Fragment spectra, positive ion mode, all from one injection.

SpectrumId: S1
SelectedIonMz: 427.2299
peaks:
  86.0970: 20.8  # C5H12N+
  120.0808: 4.8  # C8H10N+
  130.0650: 100.0  # C9H8N+
  131.0677: 8.8
  155.0605: 6.7  # C10H7N2+
  157.0766: 4.1  # C10H9N2+
  169.0756: 18.1  # C11H9N2+
  225.1395: 9.1
  298.1765: 19.3  # C14H24N3O4+
  314.1510: 10.1
  427.2336: 61.4  # C23H31N4O4+ precursor
Result: Best ion formula, uncertain: C23H31N4O4+. RT 360 s.

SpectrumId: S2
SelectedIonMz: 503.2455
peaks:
  70.0653: 7.6  # C4H8N+
  86.0966: 14.9  # C5H12N+
  136.0755: 14.5  # C8H10NO+
  155.0825: 5.3
  197.1279: 26.0  # C10H17N2O2+
  225.1225: 38.9  # C11H17N2O3+
  226.1232: 6.0
  242.1496: 31.6  # C11H20N3O3+
  243.1335: 17.8  # C11H19N2O4+
  244.1368: 4.8
  261.1227: 100.0  # C14H17N2O3+
  262.1266: 11.7
  264.1312: 14.4
Result: Best ion formula, uncertain: C25H35N4O7+. RT 76 s.

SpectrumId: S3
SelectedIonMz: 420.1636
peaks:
  91.0540: 6.1  # C7H7+
  118.0397: 4.8  # C6H4N3+
  119.0489: 100.0  # C8H7O+
  120.0523: 8.5
  129.0542: 3.5
  136.0506: 2.5
  146.0346: 8.5  # C7H4N3O+
  163.0608: 2.4
  164.0456: 4.7  # C7H6N3O2+
  175.0610: 11.3  # C8H7N4O+
  229.1081: 2.8
  231.1235: 14.8  # C12H15N4O+
  232.1255: 2.0
  257.1033: 2.8
  261.0768: 9.7  # C15H9N4O+
  265.1070: 6.4  # C15H13N4O+
  283.1180: 3.7
  374.1602: 3.1
  420.1666: 21.6  # C22H22N5O4+ precursor
Result: Ion C22H22N5O4+, likely [M+H]+ of C22H21N5O4; structure open. This scan alone may not settle the call. RT 495 s.

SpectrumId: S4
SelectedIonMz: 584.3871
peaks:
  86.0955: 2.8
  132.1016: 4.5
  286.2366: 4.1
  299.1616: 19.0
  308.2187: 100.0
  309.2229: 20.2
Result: Formula candidates: C33H53F3NO4+ (score 0.20, explains 93%). RT 673 s.

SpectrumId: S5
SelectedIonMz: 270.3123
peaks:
  158.1902: 25.8  # C10H24N+
  159.1920: 4.3
  270.3148: 100.0  # C18H40N+ precursor
Result: Best ion formula, uncertain: C18H40N+. Likely class: Organonitrogen compounds. RT 675 s.

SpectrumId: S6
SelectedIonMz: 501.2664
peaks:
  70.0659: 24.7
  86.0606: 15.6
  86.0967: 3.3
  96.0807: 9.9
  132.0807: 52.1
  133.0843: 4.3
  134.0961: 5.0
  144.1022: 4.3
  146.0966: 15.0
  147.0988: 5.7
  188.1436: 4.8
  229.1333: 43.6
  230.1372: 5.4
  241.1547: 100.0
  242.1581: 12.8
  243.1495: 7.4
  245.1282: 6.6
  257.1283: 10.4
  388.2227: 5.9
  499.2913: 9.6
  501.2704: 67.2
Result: Fragments with one fitting formula: 146.0966 C10H12N+, 134.0961 C9H12N+, 132.0807 C9H10N+, 96.0807 C6H10N+, 86.0606 C4H8NO+. RT 373 s.

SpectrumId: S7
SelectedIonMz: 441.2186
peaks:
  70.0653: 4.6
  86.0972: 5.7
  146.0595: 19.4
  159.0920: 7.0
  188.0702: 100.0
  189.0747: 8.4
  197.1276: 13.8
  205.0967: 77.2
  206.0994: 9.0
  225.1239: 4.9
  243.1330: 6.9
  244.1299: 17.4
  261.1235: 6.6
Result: Formula candidates: C21H33N2O8+ (score 0.50, explains 84%). If C21H33N2O8+: fragments: 261.1235 C14H17N2O3+, 243.1330 C11H19N2O4+, 225.1239 C11H17N2O3+, 205.0967 C11H13N2O2+, 197.1276 C10H17N2O2+, 188.0702 C11H10NO2+, 159.0920 C10H11N2+, 146.0595 C9H8NO+, 86.0972 C5H12N+, 70.0653 C4H8N+. RT 71 s.

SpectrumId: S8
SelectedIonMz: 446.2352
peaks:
  70.0650: 4.5  # C4H8N+
  86.0964: 7.6  # C5H12N+
  130.0496: 4.3  # C5H8NO3+
  132.0801: 2.9
  144.0798: 5.6  # C10H10N+
  146.0596: 22.5  # C9H8NO+
  147.0763: 7.5  # C5H11N2O3+
  159.0911: 4.9  # C10H11N2+
  173.1286: 3.7
  188.0703: 100.0  # C11H10NO2+
  189.0744: 9.1
  197.1278: 6.5  # C10H17N2O2+
  205.0965: 64.2  # C11H13N2O2+
  206.0988: 7.6
  225.1229: 8.7  # C11H17N2O3+
  242.1486: 13.6
  244.1289: 27.0  # C10H18N3O4+
  245.1307: 5.8
  261.1236: 13.8  # C14H17N2O3+
Result: Ion C22H32N5O5+, likely [M+H]+ of C22H31N5O5; structure open. RT 71 s.
Candidates for C22H31N5O5 [M+H]+, with the chance of each: 0.25 CC(C)CC(NC(=O)C(N)CCC(N)=O)C(=O)NC(Cc1c[nH]c2ccccc12)C(=O)O; 0.06 CCC(C)C(NC(=O)C(N)CCC(N)=O)C(=O)NC(Cc1c[nH]c2ccccc12)C(=O)O; 0.05 CC(C)CC(N)C(=O)NC(CCC(N)=O)C(=O)NC(Cc1c[nH]c2ccccc12)C(=O)O; 0.64 none of these

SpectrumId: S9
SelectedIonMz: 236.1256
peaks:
  103.0541: 6.9  # C8H7+
  120.0806: 100.0  # C8H10N+
  121.0838: 10.6
  166.0866: 43.0  # C9H12NO2+
  190.1231: 4.4  # C12H16NO+
Result: [M+H]+ of C13H17NO3; best candidate, uncertain: Phe-C4:0, CCCC(=O)NC(Cc1ccccc1)C(=O)O. Likely class: Carboxylic acids and derivatives. RT 366 s.
Candidates for C13H17NO3 [M+H]+, with the chance of each: 0.53 Phe-C4:0, CCCC(=O)NC(Cc1ccccc1)C(=O)O; 0.18 2-(2-methylpropanoylamino)-3-phenylpropanoic acid, CC(C)C(=O)NC(Cc1ccccc1)C(=O)O; 0.29 none of these

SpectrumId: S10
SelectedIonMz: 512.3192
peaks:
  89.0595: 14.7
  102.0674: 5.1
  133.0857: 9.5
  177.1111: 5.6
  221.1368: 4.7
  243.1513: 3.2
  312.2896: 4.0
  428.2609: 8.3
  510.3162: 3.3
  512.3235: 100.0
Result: Fragments with one fitting formula: 133.0857 C6H13O3+, 89.0595 C4H9O2+. Possible markers: 133.0857 (polyethylene glycol unit), 89.0595 (polyethylene glycol unit). RT 757 s.

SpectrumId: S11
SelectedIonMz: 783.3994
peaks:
  70.0654: 29.7  # C4H8N+
  86.0961: 4.5  # C5H12N+
  120.0803: 10.8  # C8H10N+
  136.0748: 5.1  # C8H10NO+
  233.1280: 39.2  # C13H17N2O2+
  233.1633: 20.3  # C12H19N5+•
  234.1297: 6.2
  261.1241: 14.5  # C14H17N2O3+
  261.1594: 15.2  # C15H21N2O2+
  263.1382: 100.0  # C14H19N2O3+
  264.1411: 14.0
  523.2535: 19.2  # C28H35N4O6+
  551.2466: 9.6
  552.2476: 5.8  # C33H34N3O5+
  783.4064: 65.0  # C43H55N6O8+ precursor
Result: Best ion formula, uncertain: C43H55N6O8+. RT 433 s.

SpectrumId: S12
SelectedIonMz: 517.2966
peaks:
  70.0657: 22.5  # C4H8N+
  86.0972: 3.0
  98.0967: 26.0  # C6H12N+
  112.0762: 4.4  # C6H10NO+
  162.0908: 15.2  # C10H12NO+
  229.1543: 100.0  # C11H21N2O3+
  230.1574: 10.8
  261.1599: 18.2  # C15H21N2O2+
  279.1315: 5.1
  289.1544: 11.9  # C16H21N2O3+
  517.2995: 5.3  # C27H41N4O6+ precursor
Result: Ion C27H41N4O6+, likely [M+H]+ of C27H40N4O6; structure open. RT 368 s.

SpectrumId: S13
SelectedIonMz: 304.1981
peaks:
  130.0499: 4.5
  148.0598: 5.7
  190.0966: 5.6  # C10H12N3O+
  208.1440: 6.3  # C11H18N3O+
  218.0916: 12.5  # C11H12N3O2+
  219.0989: 13.6
  248.1384: 66.0  # C13H18N3O2+
  249.1412: 8.3
  275.1619: 8.4  # C15H21N3O2+•
  304.2013: 100.0  # C17H26N3O2+ precursor
Result: Ion C17H26N3O2+, likely [M+H]+ of C17H25N3O2; structure open. RT 518 s.

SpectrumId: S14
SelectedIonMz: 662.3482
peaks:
  70.0656: 30.1  # C4H8N+
  86.0967: 4.3  # C5H12N+
  112.1118: 50.8  # C7H14N+
  116.0708: 20.2  # C5H10NO2+
  136.0754: 17.3  # C8H10NO+
  146.0961: 23.1  # C10H12N+
  227.1181: 4.4  # C14H15N2O+
  229.1541: 4.3  # C11H21N2O3+
  233.1285: 100.0  # C13H17N2O2+
  234.1324: 16.5
  255.1130: 10.5  # C15H15N2O2+
  259.1806: 71.9  # C16H23N2O+
  260.1836: 11.5
  261.1237: 27.6  # C14H17N2O3+
  279.1332: 21.9  # C14H19N2O4+
  287.1757: 22.2  # C17H23N2O2+
  376.1876: 42.4
  377.1908: 8.1
  547.2897: 10.3  # C31H39N4O5+
  548.2422: 5.1
  662.3566: 44.3  # C36H48N5O7+ precursor
Result: Best ion formula, uncertain: C36H48N5O7+. RT 428 s.

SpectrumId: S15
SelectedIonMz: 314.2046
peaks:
  72.0815: 5.9  # C4H10N+
  86.0968: 12.5  # C5H12N+
  98.0967: 16.0  # C6H12N+
  112.1121: 33.7  # C7H14N+
  130.0649: 3.5
  155.1179: 42.9  # C8H15N2O+
  156.1225: 4.8
  169.1336: 12.6  # C9H17N2O+
  197.1284: 45.4  # C10H17N2O2+
  198.1320: 4.4
  201.1232: 100.0  # C9H17N2O3+
  202.1268: 8.1
  314.2076: 41.0  # C15H28N3O4+ precursor
Result: Ion C15H28N3O4+, likely [M+H]+ of C15H27N3O4; structure open. Likely class: Carboxylic acids and derivatives. RT 200 s.

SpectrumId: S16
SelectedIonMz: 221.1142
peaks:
  95.0492: 10.4  # C6H7O+
  107.0486: 5.9  # C7H7O+
  109.0285: 4.2  # C6H5O2+
  111.0432: 6.4  # C6H7O2+
  125.0600: 7.6  # C7H9O2+
  137.0587: 31.5  # C8H9O2+
  165.0542: 20.9  # C9H9O3+
  193.1224: 12.6  # C12H17O2+
  221.1167: 100.0  # C13H17O3+ precursor
Result: Ion C13H17O3+, likely [M+H]+ of C13H16O3; structure open. This scan alone may not settle the call. RT 671 s.
Candidates for C13H16O3 [M+H]+, with the chance of each: 0.15 8-methoxy-2,2-dimethyl-3,4-dihydrochromene-6-carbaldehyde, COc1cc(C=O)cc2c1OC(C)(C)CC2; 0.03 7-methoxy-2,2-dimethyl-3,4-dihydrochromene-6-carbaldehyde, COc1cc2c(cc1C=O)CCC(C)(C)O2; 0.82 none of these

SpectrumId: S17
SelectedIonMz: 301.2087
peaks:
  81.0704: 4.1  # C6H9+
  83.0606: 9.6  # C4H7N2+
  84.0441: 38.7  # C4H6NO+
  95.0850: 3.8
  101.0710: 8.7  # C4H9N2O+
  102.0552: 4.3  # C4H8NO2+
  129.0651: 32.1  # C5H9N2O2+
  130.0496: 100.0  # C5H8NO3+
  131.0529: 5.6
  147.0767: 36.6  # C5H11N2O3+
  155.1424: 10.8  # C10H19O+
  172.1687: 8.9  # C10H22NO+
  188.0696: 5.2
  301.2099: 8.6  # C15H29N2O4+ precursor
Result: [M+H]+ of C15H28N2O4; best candidate, uncertain: Gln-C10:0, CCCCCCCCCC(=O)NC(CCC(N)=O)C(=O)O. Likely class: Carboxylic acids and derivatives. RT 484 s.
Candidates for C15H28N2O4 [M+H]+, with the chance of each: 0.66 Gln-C10:0, CCCCCCCCCC(=O)NC(CCC(N)=O)C(=O)O; 0.04 2-amino-5-(decanoylamino)-5-oxopentanoic acid, CCCCCCCCCC(=O)NC(=O)CCC(N)C(=O)O; 0.30 none of these

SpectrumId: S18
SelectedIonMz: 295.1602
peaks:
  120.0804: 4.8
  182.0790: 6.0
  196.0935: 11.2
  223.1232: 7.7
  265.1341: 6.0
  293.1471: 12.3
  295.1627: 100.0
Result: The ion is C13H24N2NaO4+. RT 277 s.

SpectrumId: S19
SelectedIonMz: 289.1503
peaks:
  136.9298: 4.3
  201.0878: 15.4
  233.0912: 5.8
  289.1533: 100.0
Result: Best ion formula, uncertain: C12H27NaO4P+. This ion alone may not settle the call. RT 683 s.

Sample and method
Instrument: impact
Preparation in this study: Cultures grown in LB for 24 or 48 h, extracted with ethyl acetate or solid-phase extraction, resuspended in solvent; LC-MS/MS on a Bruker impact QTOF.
Sample metadata: extract: ethyl acetate; run type: medium control; medium: LB; time: 48 h; treatment: untreated control
Data set: Burkholderia trimethoprim LB
